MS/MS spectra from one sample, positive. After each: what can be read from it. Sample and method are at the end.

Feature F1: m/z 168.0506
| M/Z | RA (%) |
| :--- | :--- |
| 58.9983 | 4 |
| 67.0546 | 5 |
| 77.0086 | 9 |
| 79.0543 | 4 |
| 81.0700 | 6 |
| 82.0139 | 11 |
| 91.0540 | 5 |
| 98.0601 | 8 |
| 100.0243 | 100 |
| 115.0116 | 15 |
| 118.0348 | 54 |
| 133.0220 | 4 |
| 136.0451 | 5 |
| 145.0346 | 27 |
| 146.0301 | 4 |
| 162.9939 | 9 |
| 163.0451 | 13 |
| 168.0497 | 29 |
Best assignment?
Small ions: 98.0601 C5H8NO+. RT = 3.4 min

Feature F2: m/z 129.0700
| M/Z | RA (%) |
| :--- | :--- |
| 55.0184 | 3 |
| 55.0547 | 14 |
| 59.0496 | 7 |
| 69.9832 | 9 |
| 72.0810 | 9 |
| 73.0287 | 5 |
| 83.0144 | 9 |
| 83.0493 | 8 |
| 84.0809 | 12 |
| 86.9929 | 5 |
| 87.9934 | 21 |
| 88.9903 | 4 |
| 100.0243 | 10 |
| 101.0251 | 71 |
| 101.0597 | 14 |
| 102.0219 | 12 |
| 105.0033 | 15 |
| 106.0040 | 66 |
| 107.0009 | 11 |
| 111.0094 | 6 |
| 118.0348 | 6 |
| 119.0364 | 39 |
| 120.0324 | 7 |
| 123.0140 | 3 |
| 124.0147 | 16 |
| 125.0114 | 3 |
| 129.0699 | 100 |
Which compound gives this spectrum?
Unassigned. RT = 3.6 min

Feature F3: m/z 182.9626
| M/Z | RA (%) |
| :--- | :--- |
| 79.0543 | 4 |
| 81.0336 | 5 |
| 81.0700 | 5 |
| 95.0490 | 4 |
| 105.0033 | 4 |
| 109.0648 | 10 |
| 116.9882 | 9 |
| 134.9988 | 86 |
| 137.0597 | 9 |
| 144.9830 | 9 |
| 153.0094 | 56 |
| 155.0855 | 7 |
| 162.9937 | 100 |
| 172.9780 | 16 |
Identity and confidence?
No annotation. RT = 3.4 min

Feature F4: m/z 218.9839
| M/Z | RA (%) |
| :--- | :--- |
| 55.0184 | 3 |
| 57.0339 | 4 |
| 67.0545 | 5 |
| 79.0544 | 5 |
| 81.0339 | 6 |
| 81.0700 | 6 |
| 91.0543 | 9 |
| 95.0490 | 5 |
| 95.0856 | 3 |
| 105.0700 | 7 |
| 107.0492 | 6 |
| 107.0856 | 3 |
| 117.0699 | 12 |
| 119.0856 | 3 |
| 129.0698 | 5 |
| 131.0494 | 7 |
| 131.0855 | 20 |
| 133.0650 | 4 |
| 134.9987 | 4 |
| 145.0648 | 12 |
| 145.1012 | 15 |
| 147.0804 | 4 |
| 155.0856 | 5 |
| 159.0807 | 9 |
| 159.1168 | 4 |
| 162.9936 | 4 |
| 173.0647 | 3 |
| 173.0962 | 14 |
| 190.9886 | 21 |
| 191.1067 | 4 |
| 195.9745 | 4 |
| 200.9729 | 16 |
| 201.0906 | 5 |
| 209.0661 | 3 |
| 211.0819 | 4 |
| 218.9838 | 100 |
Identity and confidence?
Tentative composition C7H4N2NaO3S+. This spectrum alone may not be enough to confirm it. RT = 3.5 min

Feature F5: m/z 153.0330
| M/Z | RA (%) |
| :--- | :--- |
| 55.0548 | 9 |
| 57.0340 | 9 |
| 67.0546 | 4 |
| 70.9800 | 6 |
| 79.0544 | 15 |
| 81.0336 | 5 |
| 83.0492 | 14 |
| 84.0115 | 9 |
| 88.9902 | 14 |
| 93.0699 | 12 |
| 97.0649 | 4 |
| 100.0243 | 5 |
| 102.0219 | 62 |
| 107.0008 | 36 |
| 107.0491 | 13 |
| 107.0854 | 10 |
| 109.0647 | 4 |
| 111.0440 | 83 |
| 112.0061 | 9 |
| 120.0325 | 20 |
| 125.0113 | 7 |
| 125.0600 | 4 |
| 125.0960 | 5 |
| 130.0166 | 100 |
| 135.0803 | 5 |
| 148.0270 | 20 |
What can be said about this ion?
Small ions: 79.0544 C6H7+, 57.0340 C3H5O+, 55.0548 C4H7+. RT = 3.4 min

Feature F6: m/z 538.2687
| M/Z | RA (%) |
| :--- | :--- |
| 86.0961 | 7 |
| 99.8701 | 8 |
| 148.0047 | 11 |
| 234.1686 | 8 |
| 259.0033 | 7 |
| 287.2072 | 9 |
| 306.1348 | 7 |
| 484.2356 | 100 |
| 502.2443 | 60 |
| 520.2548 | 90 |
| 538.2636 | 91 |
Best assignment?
Losses from the precursor: 3 H2O to 484.2356. Small ions: 86.0961 C5H12N+. RT = 3.6 min

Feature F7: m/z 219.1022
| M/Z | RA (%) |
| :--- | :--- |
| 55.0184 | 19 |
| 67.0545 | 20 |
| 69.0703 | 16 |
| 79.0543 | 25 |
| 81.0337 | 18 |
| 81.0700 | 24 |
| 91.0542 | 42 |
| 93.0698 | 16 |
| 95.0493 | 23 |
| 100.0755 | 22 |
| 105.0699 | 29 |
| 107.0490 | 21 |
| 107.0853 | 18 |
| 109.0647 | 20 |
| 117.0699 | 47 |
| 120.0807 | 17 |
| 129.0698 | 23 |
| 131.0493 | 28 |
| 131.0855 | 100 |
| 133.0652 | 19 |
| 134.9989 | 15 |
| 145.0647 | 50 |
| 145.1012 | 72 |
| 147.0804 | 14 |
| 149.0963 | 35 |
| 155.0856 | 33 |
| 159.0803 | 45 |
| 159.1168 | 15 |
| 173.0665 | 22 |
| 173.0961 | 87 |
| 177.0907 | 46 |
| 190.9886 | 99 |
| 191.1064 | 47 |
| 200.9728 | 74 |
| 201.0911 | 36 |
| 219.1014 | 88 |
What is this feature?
Losses from the precursor: CO to 191.1064, C2H2O to 177.0907, CH2O2 to 173.0961, C2H2O3 to 145.1012. Small ions: 159.1168 C12H15+, 155.0856 C12H11+, 149.0963 C10H13O+, 145.1012 C11H13+, 129.0698 C10H9+, 117.0699 C9H9+, 109.0647 C7H9O+, 107.0853 C8H11+, 107.0490 C7H7O+, 105.0699 C8H9+, 100.0755 C5H10NO+, 95.0493 C6H7O+, 93.0698 C7H9+, 91.0542 C7H7+, 81.0700 C6H9+, 81.0337 C5H5O+, 79.0543 C6H7+, 69.0703 C5H9+, 67.0545 C5H7+. RT = 3.5 min

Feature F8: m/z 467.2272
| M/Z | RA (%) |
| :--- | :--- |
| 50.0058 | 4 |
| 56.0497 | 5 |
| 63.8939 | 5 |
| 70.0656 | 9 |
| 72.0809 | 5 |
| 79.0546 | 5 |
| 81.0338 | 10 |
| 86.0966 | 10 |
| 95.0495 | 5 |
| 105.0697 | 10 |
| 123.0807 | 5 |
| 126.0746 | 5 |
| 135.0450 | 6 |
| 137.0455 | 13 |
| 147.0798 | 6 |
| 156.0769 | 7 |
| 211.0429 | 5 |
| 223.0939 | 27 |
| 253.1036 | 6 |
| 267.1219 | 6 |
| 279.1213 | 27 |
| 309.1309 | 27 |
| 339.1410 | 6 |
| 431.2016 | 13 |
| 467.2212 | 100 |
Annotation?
Small ions: 156.0769 C6H10N3O2+, 137.0455 C5H5N4O+, 123.0807 C8H11O+, 105.0697 C8H9+, 95.0495 C6H7O+, 86.0966 C5H12N+, 81.0338 C5H5O+, 79.0546 C6H7+, 72.0809 C4H10N+, 70.0656 C4H8N+, 56.0497 C3H6N+. RT = 3.5 min

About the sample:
Source given for the study: environmental samples
Mass spectrometer: Q Exactive
Method: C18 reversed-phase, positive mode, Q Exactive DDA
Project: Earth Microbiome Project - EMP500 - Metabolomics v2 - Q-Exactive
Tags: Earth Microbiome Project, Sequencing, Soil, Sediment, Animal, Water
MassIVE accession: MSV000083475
